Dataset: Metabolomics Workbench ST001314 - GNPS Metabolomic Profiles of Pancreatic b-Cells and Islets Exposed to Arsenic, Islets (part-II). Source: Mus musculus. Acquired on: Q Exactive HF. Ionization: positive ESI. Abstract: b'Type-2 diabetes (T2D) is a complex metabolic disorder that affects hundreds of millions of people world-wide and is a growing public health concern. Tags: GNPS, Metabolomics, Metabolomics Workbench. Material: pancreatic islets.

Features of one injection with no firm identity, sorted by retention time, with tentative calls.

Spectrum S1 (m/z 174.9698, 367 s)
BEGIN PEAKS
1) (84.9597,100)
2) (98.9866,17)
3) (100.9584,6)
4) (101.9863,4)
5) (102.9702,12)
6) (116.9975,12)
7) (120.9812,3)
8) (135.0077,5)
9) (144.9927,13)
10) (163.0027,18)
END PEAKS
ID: Reads as inorganic or metal-containing ion.

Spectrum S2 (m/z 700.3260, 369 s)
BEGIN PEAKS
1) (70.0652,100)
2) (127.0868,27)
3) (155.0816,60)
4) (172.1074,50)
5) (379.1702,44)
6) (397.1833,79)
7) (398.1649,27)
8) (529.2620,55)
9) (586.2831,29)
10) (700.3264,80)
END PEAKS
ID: No annotation.

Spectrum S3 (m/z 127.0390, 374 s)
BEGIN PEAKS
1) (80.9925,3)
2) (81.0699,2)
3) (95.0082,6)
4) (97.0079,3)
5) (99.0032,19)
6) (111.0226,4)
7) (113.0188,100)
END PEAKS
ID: Best ion formula, uncertain: C6H7O3+. Some main peaks are unassigned, so the spectrum may be mixed.

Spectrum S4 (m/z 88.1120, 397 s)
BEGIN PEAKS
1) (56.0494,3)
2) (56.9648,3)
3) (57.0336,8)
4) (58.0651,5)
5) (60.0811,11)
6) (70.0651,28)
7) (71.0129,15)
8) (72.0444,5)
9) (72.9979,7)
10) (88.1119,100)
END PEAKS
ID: Ion C5H14N+, likely [M+H]+ of C5H13N; structure open.

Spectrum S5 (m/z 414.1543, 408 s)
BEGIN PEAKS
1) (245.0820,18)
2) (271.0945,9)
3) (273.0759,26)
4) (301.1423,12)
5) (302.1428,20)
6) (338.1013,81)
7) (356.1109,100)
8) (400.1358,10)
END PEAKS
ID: The ion is C22H24NO7+.

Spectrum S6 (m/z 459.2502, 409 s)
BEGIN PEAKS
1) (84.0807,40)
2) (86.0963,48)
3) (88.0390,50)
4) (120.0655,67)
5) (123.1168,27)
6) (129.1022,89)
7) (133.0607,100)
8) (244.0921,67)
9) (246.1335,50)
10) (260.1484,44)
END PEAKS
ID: No confident match or formula.

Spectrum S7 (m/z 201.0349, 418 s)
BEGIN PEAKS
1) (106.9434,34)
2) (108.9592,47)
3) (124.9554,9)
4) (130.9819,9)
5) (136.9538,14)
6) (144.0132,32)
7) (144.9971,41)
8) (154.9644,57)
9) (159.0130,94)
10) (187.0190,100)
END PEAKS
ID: Unknown.

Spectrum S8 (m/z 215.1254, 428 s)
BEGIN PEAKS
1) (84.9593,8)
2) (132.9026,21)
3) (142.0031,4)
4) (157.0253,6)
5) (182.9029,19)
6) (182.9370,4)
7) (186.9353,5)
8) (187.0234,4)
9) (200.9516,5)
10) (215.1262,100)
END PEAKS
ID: Not annotated.
